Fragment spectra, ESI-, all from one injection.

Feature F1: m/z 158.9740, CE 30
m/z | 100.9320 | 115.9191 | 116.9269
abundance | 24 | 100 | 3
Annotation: Likely inorganic or metal-containing ion. Retention time: 11.3 min.

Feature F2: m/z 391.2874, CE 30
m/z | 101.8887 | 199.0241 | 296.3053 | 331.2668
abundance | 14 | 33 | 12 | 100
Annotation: Ion formula probably C21H43O4S-. This scan alone may not settle the call. Retention time: 11.4 min.
Peaks: 331.2668 C19H39O2S- loss of C2H4O2

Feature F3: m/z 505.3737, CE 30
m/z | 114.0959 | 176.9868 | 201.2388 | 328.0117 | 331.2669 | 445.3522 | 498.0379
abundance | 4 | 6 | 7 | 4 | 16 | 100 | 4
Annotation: Ion formula probably C27H53O8-. This scan alone may not settle the call. Retention time: 11.4 min.
Peaks: 445.3522 C25H49O6- loss of C2H4O2

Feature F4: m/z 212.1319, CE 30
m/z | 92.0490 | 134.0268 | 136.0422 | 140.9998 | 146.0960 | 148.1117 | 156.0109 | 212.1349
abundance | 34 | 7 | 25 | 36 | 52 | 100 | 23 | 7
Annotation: Not annotated. The spectrum may be mixed. Retention time: 11.4 min.

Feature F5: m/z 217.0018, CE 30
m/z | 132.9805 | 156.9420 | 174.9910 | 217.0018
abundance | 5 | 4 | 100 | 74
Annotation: Losses from the precursor: C2H2O to 174.9910. Ranked ion formulas (unconfirmed): C6H6N2O5P- 0.18. Retention time: 11.4 min.

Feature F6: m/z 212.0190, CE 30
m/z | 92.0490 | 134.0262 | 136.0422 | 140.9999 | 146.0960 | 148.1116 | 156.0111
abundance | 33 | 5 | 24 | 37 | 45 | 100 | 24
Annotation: No annotation. The spectrum may be mixed. Retention time: 11.4 min.

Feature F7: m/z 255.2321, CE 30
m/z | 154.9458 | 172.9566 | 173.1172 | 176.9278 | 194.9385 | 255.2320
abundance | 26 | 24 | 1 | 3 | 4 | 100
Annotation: Ion formula probably C16H31O2-. Retention time: 11.4 min.

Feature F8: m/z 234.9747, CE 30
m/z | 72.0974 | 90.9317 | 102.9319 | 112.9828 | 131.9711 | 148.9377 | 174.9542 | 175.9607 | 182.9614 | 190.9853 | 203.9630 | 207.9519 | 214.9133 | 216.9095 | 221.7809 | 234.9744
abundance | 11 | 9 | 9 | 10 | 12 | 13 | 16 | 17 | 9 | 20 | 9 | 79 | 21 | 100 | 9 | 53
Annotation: Likely inorganic or metal-containing ion. Retention time: 11.4 min.

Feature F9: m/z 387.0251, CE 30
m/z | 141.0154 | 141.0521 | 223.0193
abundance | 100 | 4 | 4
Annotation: Likely salt cluster ion: C10H15O10Na4-. Retention time: 11.4 min.

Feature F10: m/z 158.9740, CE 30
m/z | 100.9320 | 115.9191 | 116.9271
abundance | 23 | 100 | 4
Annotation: Likely inorganic or metal-containing ion. Retention time: 11.4 min.

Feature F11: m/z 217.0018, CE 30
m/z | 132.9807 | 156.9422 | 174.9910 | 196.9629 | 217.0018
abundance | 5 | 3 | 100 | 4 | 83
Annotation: Losses from the precursor: C2H2O to 174.9910. Ranked ion formulas (unconfirmed): C6H6N2O5P- 0.12. Retention time: 11.4 min.

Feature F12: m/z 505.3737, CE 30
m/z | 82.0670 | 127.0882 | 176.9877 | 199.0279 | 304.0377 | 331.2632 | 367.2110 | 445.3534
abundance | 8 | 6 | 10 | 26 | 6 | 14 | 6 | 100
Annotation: Ion formula probably C27H53O8-. This scan alone may not settle the call. Retention time: 11.4 min.

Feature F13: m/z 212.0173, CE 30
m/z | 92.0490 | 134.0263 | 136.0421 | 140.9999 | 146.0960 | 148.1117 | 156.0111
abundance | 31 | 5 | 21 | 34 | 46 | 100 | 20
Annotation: Unassigned. The spectrum may be mixed. Retention time: 11.4 min.

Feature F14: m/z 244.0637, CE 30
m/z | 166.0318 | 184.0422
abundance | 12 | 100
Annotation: Ion formula probably C10H14NO4S-. This scan alone may not settle the call. Retention time: 11.4 min.
Peaks: 184.0422 C8H10NO2S- loss of C2H4O2; 166.0318 C8H8NOS- loss of C2H6O3

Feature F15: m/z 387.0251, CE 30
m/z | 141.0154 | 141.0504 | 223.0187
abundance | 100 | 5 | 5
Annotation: Likely salt cluster ion: C10H15O10Na4-. Retention time: 11.4 min.

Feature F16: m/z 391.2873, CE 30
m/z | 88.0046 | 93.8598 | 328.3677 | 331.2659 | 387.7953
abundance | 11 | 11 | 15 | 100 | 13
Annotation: Ion formula probably C21H43O4S-. Retention time: 11.4 min.
Peaks: 331.2659 C19H39O2S- loss of C2H4O2
Possible structures for C21H44O4S [M-H]- (probability): 12% 3-octadecylsulfonylpropane-1,2-diol, CCCCCCCCCCCCCCCCCCS(=O)(=O)CC(O)CO; 88% not listed

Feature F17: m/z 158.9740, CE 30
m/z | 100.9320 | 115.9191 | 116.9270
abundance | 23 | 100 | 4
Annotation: Likely inorganic or metal-containing ion. Retention time: 11.4 min.

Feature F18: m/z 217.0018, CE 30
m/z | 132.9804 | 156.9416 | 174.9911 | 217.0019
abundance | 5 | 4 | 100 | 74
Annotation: Losses from the precursor: C2H2O to 174.9911. Ranked ion formulas (unconfirmed): C6H6N2O5P- 0.14. Retention time: 11.4 min.

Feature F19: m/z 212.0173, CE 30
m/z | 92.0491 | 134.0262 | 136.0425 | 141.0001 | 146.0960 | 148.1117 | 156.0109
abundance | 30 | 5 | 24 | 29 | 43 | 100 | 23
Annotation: No confident match or formula. The spectrum may be mixed. Retention time: 11.4 min.

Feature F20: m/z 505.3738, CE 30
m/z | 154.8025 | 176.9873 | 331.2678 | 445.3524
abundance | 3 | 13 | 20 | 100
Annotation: Ion formula probably C27H53O8-. This scan alone may not settle the call. Retention time: 11.4 min.
Peaks: 445.3524 C25H49O6- loss of C2H4O2

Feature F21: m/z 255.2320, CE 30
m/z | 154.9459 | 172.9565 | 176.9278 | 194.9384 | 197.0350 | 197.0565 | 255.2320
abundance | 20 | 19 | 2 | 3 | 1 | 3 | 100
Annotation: Ion formula probably C16H31O2-. Retention time: 11.5 min.

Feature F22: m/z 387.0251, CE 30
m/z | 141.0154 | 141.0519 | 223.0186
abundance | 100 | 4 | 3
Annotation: Likely salt cluster ion: C10H15O10Na4-. Retention time: 11.5 min.

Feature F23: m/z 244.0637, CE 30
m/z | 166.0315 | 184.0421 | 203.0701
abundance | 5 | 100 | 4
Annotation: Ion formula probably C10H14NO4S-. This scan alone may not settle the call. Retention time: 11.5 min.
Peaks: 184.0421 C8H10NO2S- loss of C2H4O2; 166.0315 C8H8NOS- loss of C2H6O3

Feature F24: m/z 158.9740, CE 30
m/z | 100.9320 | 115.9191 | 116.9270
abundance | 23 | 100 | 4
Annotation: Likely inorganic or metal-containing ion. Retention time: 11.5 min.

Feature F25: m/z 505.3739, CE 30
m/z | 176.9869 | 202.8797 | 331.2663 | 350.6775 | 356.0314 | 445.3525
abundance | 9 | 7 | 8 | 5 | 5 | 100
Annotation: Ion formula probably C27H53O8-. This scan alone may not settle the call. Retention time: 11.5 min.
Peaks: 445.3525 C25H49O6- loss of C2H4O2

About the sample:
Source: Homo sapiens
Mass spectrometer: Thermo Q Exactive Plus Orbitrap
This injection: time: time point 10; method: CSH, negative mode; material: jejunum lumen supernatant; factor: Time point 10
Data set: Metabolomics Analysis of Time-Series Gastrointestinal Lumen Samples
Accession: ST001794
